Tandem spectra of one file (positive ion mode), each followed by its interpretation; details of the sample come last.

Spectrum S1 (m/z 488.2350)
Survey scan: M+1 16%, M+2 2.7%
ion 74.0600: 3 <C3H8NO+>; ion 84.0445: 10 <C4H6NO+>; ion 84.0808: 30 <C5H10N+>; ion 101.1077: 2 <C5H13N2+>; ion 102.0551: 25 <C4H8NO2+>
ion 129.1024: 41 <C6H13N2O+>; ion 130.0500: 2 <C5H8NO3+>; ion 130.0863: 23 <C6H12NO2+>; ion 140.0705: 9 <C7H10NO2+>; ion 147.1130: 30 <C6H15N2O2+>
ion 150.0550: 2 <C8H8NO2+>; ion 167.0817: 4 <C8H11N2O2+>; ion 185.0924: 5 <C8H13N2O3+>; ion 195.0773: 4 <C9H11N2O3+>; ion 213.0868: 2 <C9H13N2O4+>
ion 222.1243: 2 <C11H16N3O2+>; ion 240.1342: 7 <C11H18N3O3+>; ion 258.1446: 10 <C11H20N3O4+>; ion 276.1549: 3 <C11H22N3O5+>; ion 296.1248: 1
ion 470.2241: 8 <C20H32N5O8+ (loss of H2O)>; ion 488.2353: 100 <precursor>
Call: Ion C20H34N5O9+, likely [M+H]+ of C20H33N5O9; structure open. Retention 2.0 min. Energy setting: 32.
Possible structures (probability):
- CC(O)C(NC(=O)C1CCC(=O)N1)C(=O)NC(CCC(=O)O)C(=O)NC(CCCCN)C(=O)O as [M+H]+ (in silico): 9%
- CC(O)C(NC(=O)C(N)CCC(=O)O)C(=O)NC(CCC(=O)O)C(=O)NC(CCCCN)C(=O)O as [M+H-H2O]+ (in silico): 4%
- other: 87%

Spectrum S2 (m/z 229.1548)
ion 56.0498: 7 <C3H6N+>; ion 58.0656: 3 <C3H8N+>; ion 60.0447: 2 <C2H6NO+>; ion 60.0808: 2 <C3H10N+>; ion 70.0652: 4 <C4H8N+>
ion 74.0601: 14 <C3H8NO+>; ion 84.0445: 9 <C4H6NO+>; ion 86.0965: 3 <C5H12N+>; ion 106.0495: 1 <C3H8NO3+>; ion 110.0718: 16
ion 116.0708: 2 <C5H10NO2+>; ion 124.0758: 2 <C7H10NO+>; ion 142.0865: 13 <C7H12NO2+ (loss of C4H9NO)>; ion 166.0615: 6; ion 169.1334: 2 <C9H17N2O+ (loss of C2H4O2)>
ion 183.1140: 2; ion 184.9126: 2; ion 187.1448: 1 <C9H19N2O2+ (loss of C2H2O)>; ion 210.9906: 3; ion 223.1555: 2
ion 225.0981: 4; ion 229.1550: 100 <precursor>
Call: Tentative composition C11H21N2O3+. The spectrum may be mixed. Retention 2.0 min. Energy setting: 32.

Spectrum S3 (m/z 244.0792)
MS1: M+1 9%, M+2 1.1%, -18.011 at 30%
ion 61.0160: 1; ion 85.0284: 7 <C4H5O2+>; ion 124.0367: 1 <C4H7NNaO2+>; ion 124.8395: 1; ion 143.0314: 1 <C4H8NaO4+>
ion 185.0805: 2; ion 226.0682: 11 <C8H13NNaO5+ (loss of H2O)>; ion 226.1149: 1; ion 229.9295: 1; ion 244.0790: 100 <precursor>
Call: Tentatively N-acetylglucosamine, CC(=O)NC1C(O)OC(CO)C(O)C1O or a related isomer (C8H15NO6, [M+Na]+). Retention 2.1 min. Energy setting: 32.
Possible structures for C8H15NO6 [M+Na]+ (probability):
- N-acetylglucosamine, CC(=O)NC1C(O)OC(CO)C(O)C1O: 24%
- N-Acetyl-D-Mannosamine, CC(=O)NC(C=O)C(O)C(O)C(O)CO: 7%
- 2-ethanimidoyl-6-(hydroxymethyl)oxane-2,3,4,5-tetrol, CC(=N)C1(O)OC(CO)C(O)C(O)C1O: 4%
- CN(C=O)C1C(O)OC(CO)C(O)C1O: 4%
- other: 61%

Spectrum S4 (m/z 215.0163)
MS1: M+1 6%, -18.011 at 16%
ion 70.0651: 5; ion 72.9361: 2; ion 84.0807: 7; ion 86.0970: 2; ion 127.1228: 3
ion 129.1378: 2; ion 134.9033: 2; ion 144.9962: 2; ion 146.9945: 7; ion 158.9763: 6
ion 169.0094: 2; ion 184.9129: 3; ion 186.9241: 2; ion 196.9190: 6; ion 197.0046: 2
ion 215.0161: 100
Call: Reads as inorganic or metal-containing ion. A better scan would help confirm this. Retention 2.0 min. Energy setting: 32.

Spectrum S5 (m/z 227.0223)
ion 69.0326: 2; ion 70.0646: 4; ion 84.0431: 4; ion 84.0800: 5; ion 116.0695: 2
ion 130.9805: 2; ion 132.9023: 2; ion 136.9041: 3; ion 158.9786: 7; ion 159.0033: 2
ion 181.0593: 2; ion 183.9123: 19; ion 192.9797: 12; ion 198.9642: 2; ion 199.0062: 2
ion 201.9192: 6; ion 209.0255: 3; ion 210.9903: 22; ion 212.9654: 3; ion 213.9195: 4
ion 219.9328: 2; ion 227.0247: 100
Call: Reads as inorganic or metal-containing ion. The spectrum may be mixed. Retention 2.1 min. Energy setting: 32.

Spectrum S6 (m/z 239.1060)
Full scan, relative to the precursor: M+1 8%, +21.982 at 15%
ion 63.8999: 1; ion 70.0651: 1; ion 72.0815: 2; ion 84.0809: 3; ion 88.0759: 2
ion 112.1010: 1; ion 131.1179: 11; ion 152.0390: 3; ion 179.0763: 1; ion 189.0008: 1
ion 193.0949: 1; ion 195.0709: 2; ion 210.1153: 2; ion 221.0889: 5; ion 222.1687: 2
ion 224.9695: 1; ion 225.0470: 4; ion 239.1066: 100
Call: Composition C8H19N2O4S+; not identified further. A better scan would help confirm this. Retention 2.1 min. Energy setting: 32.

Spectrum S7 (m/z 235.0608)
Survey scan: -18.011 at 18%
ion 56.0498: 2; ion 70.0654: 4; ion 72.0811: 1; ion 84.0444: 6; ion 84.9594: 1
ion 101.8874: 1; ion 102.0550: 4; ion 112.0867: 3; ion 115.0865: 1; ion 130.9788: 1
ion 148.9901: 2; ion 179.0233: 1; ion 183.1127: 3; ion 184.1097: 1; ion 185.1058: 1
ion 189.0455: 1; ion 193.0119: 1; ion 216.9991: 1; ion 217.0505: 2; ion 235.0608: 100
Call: Probably not a sample metabolite as such: iron adduct ion, FeC6H17N3O3+. A better scan would help confirm this. Retention 2.0 min. Energy setting: 32.

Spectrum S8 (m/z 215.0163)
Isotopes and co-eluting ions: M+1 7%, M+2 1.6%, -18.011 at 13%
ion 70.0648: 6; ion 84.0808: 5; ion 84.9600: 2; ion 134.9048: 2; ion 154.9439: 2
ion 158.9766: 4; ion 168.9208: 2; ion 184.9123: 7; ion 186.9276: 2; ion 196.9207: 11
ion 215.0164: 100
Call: Reads as inorganic or metal-containing ion. A better scan would help confirm this. Retention 2.1 min. Energy setting: 32.

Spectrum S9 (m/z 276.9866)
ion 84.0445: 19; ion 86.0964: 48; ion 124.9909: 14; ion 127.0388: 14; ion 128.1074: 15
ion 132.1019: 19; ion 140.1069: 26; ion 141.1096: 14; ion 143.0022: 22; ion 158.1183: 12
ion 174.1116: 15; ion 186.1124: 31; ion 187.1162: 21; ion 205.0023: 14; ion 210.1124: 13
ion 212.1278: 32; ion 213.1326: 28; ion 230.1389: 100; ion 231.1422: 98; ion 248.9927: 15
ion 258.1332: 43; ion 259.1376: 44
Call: Reads as inorganic or metal-containing ion. A better scan would help confirm this. The spectrum may be mixed. Retention 2.1 min. Energy setting: 32.

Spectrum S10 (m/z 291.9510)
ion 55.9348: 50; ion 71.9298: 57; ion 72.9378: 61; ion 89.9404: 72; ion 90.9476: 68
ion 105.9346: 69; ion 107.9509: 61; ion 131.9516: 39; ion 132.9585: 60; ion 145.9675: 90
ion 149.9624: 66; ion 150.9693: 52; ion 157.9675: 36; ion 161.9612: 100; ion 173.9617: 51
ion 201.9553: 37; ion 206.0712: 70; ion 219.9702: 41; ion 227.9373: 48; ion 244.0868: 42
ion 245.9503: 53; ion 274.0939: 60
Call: Reads as inorganic or metal-containing ion. Retention 2.0 min. Energy setting: 32.

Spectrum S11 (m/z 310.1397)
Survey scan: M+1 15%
ion 84.0445: 8 <C4H6NO+>; ion 91.0545: 3; ion 101.0710: 3; ion 107.0497: 3; ion 119.0487: 6 <C8H7O+>
ion 130.0500: 42 <C5H8NO3+>; ion 136.0758: 100 <C8H10NO+>; ion 147.0458: 9; ion 147.0764: 79 <C5H11N2O3+>; ion 181.0961: 5
ion 276.0866: 12; ion 293.1134: 9 <C14H17N2O5+ (loss of NH3)>; ion 310.1387: 25 <precursor>
Call: Likely tyrosylglutamine, NC(=O)CCC(NC(=O)C(N)Cc1ccc(O)cc1)C(=O)O or a close isomer (C14H19N3O5, [M+H]+). Class: Carboxylic acids and derivatives. Retention 2.1 min. Energy setting: 32.
Possible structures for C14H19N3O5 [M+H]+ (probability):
- tyrosylglutamine, NC(=O)CCC(NC(=O)C(N)Cc1ccc(O)cc1)C(=O)O: 77%
- other: 23%

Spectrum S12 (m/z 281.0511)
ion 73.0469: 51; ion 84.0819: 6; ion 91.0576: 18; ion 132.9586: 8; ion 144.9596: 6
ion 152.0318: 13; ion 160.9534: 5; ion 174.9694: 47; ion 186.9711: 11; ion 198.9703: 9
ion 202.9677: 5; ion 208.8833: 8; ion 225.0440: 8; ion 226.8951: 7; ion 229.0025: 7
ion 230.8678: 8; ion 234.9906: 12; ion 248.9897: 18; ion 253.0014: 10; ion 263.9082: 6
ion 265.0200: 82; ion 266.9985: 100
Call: Reads as siloxane background ion. The spectrum may be mixed. Retention 2.1 min. Energy setting: 32.

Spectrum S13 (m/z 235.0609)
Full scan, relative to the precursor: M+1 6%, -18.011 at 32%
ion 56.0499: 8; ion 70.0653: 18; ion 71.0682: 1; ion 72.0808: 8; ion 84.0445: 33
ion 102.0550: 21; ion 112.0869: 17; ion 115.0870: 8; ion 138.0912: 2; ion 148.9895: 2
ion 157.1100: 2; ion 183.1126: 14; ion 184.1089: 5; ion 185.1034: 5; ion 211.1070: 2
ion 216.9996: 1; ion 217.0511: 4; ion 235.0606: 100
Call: Probably not a sample metabolite as such: iron adduct ion, FeC6H17N3O3+. A better scan would help confirm this. Retention 2.1 min. Energy setting: 32.

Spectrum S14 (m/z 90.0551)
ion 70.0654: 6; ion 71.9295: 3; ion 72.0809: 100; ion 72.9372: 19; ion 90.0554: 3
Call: Tentative composition C3H8NO2+. Some main peaks are unassigned, so the spectrum may be mixed. The spectrum may be mixed. Retention 2.0 min. Energy setting: 32.

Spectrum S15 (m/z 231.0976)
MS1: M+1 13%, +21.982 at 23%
ion 74.0602: 17 <C3H8NO+>; ion 84.0445: 47 <C4H6NO+>; ion 86.0964: 8 <C5H12N+>; ion 102.0552: 18 <C4H8NO2+>; ion 120.0657: 100 <C4H10NO3+>
ion 130.0500: 7 <C5H8NO3+>; ion 136.9043: 8; ion 140.0706: 20 <C7H10NO2+ (loss of C2H5NO3)>; ion 164.9011: 5; ion 167.0819: 5 <C8H11N2O2+ (loss of CH2O2 + H2O)>
ion 168.9824: 4; ion 170.9149: 7; ion 183.9135: 7; ion 185.0926: 12 <C8H13N2O3+ (loss of CH2O2)>; ion 186.9927: 5
ion 188.9248: 10; ion 202.8728: 4; ion 212.9856: 5; ion 213.0865: 20 <C9H13N2O4+ (loss of H2O)>; ion 213.9224: 15
ion 216.9180: 5; ion 231.0945: 14
Call: Tentatively Glu-Thr, CC(O)C(NC(=O)C(N)CCC(=O)O)C(=O)O or a related isomer (C9H16N2O6, [M+H-H2O]+). Class: Carboxylic acids and derivatives. Retention 2.1 min. Energy setting: 32.
Possible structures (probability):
- CC(O)C(NC(=O)C1CCC(=O)N1)C(=O)O as [M+H]+: 25%
- Glu-Thr, CC(O)C(NC(=O)C(N)CCC(=O)O)C(=O)O as [M+H-H2O]+: 20%
- gamma-glutamylthreonine, CC(O)C(NC(=O)CCC(N)C(=O)O)C(=O)O as [M+H-H2O]+: 4%
- other: 51%

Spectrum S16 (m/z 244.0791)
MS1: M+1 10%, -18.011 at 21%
ion 61.0157: 1; ion 70.0657: 1 <C4H8N+>; ion 85.0285: 7 <C4H5O2+>; ion 124.0374: 1 <C4H7NNaO2+>; ion 143.0316: 1 <C4H8NaO4+>
ion 148.0374: 1; ion 185.0801: 2; ion 221.0671: 1; ion 226.0685: 11 <C8H13NNaO5+ (loss of H2O)>; ion 244.0790: 100 <precursor>
Call: Tentatively N-acetylglucosamine, CC(=O)NC1C(O)OC(CO)C(O)C1O or a related isomer (C8H15NO6, [M+Na]+). Class: Organooxygen compounds. Retention 2.0 min. Energy setting: 32.
Possible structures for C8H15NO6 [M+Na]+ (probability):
- N-acetylglucosamine, CC(=O)NC1C(O)OC(CO)C(O)C1O: 24%
- N-Acetyl-D-Mannosamine, CC(=O)NC(C=O)C(O)C(O)C(O)CO: 7%
- 2-ethanimidoyl-6-(hydroxymethyl)oxane-2,3,4,5-tetrol, CC(=N)C1(O)OC(CO)C(O)C(O)C1O: 4%
- CN(C=O)C1C(O)OC(CO)C(O)C1O: 4%
- other: 61%

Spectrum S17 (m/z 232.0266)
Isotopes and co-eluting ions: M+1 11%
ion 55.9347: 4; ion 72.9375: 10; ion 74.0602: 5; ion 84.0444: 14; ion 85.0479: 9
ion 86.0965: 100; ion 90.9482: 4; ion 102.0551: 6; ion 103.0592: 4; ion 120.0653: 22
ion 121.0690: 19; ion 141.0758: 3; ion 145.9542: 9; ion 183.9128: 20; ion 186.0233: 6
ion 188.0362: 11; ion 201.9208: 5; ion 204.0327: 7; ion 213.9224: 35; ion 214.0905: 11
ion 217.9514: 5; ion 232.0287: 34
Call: Reads as inorganic or metal-containing ion. Retention 2.0 min. Energy setting: 32.

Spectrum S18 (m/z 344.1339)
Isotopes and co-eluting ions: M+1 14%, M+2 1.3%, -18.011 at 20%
ion 104.1074: 6 <C5H14NO+>; ion 107.0493: 19 <C7H7O+>; ion 119.0494: 11 <C8H7O+>; ion 123.0442: 29 <C7H7O2+>; ion 135.0687: 6
ion 136.0758: 31 <C8H10NO+>; ion 144.0657: 12 <C6H10NO3+>; ion 147.0446: 16 <C9H7O2+>; ion 148.0761: 8 <C9H10NO+>; ion 162.0924: 6 <C10H12NO+>
ion 165.0548: 43 <C9H9O3+>; ion 182.0817: 13 <C9H12NO3+>; ion 208.0969: 20 <C11H14NO3+>; ion 224.0912: 7 <C11H14NO4+>; ion 236.0912: 9 <C12H14NO4+>
ion 248.0924: 7 <C13H14NO4+ (loss of C2H8O4)>; ion 260.0922: 24 <C14H14NO4+ (loss of CH8O4)>; ion 262.1080: 21 <C14H16NO4+ (loss of CH6O4)>; ion 280.1178: 48 <C14H18NO5+ (loss of CH2O2 + H2O)>; ion 290.1028: 6 <C15H16NO5+ (loss of 3 H2O)>
ion 308.1127: 100 <C15H18NO6+ (loss of 2 H2O)>; ion 326.1233: 99 <C15H20NO7+ (loss of H2O)>
Call: Likely N-Fructosyl tyrosine, O=C(O)C(Cc1ccc(O)cc1)NCC1(O)OC(CO)C(O)C1O or a close isomer (C15H21NO8, [M+H]+). Class: Carboxylic acids and derivatives. Retention 2.1 min. Energy setting: 32.
Possible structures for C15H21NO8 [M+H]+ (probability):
- N-(1-deoxy-fructopyranos-1-yl)-tyrosine betaine, O=C(O)C(Cc1ccc(O)cc1)NCC1(O)OCC(O)C(O)C1O: 18%
- N-Fructosyl tyrosine, O=C(O)C(Cc1ccc(O)cc1)NCC1(O)OC(CO)C(O)C1O: 17%
- O=C(O)C(Cc1ccc(O)cc1)NCC(=O)C(O)C(O)C(O)CO: 3%
- other: 62%

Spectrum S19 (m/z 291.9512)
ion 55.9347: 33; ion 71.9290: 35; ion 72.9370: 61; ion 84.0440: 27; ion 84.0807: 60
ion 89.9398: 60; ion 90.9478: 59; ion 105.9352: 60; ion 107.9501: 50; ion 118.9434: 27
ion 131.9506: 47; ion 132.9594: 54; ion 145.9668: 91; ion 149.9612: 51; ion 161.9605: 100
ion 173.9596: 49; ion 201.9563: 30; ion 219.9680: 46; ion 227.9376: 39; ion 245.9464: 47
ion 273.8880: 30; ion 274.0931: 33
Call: Reads as inorganic or metal-containing ion. Retention 2.1 min. Energy setting: 32.

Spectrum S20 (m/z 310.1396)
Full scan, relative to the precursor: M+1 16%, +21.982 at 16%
ion 84.0443: 9 <C4H6NO+>; ion 91.0544: 2; ion 101.0715: 4; ion 107.0493: 3; ion 119.0493: 6 <C8H7O+>
ion 130.0501: 45 <C5H8NO3+>; ion 136.0758: 100 <C8H10NO+>; ion 147.0460: 8; ion 147.0765: 82 <C5H11N2O3+>; ion 181.0976: 5 <C9H13N2O2+>
ion 276.0866: 10; ion 293.1158: 10; ion 310.1412: 26 <precursor>
Call: Likely tyrosylglutamine, NC(=O)CCC(NC(=O)C(N)Cc1ccc(O)cc1)C(=O)O or a close isomer (C14H19N3O5, [M+H]+). Retention 2.0 min. Energy setting: 32.
Possible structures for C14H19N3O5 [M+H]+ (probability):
- tyrosylglutamine, NC(=O)CCC(NC(=O)C(N)Cc1ccc(O)cc1)C(=O)O: 77%
- other: 23%

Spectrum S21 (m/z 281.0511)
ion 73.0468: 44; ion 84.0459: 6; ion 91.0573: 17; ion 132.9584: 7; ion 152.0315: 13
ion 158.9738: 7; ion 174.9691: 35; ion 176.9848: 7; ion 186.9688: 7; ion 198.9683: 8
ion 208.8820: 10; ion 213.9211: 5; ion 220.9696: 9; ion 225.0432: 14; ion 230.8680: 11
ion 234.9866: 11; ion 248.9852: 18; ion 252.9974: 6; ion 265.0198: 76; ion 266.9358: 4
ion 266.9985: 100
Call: Reads as siloxane background ion. The spectrum may be mixed. Retention 2.0 min. Energy setting: 32.

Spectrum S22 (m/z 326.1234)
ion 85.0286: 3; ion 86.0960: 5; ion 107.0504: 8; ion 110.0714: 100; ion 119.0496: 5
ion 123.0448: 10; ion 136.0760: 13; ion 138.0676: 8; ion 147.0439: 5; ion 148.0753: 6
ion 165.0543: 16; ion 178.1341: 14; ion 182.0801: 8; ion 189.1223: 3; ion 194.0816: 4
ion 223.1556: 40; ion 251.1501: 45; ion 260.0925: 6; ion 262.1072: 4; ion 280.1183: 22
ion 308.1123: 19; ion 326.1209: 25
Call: Tentative composition C15H20NO7+. The spectrum may be mixed. Retention 2.1 min. Energy setting: 32.

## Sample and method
Sample origin: Homo sapiens
Instrument: Thermo Q Exactive HF-X Orbitrap
Preparation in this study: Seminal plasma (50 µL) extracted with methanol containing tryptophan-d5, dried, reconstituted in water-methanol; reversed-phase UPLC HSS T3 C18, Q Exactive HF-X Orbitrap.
Birth outcome: Not-live birth
Clinical group: normal semen quality
Material: seminal plasma
Sample metadata: seminal quality: NSQ
Title: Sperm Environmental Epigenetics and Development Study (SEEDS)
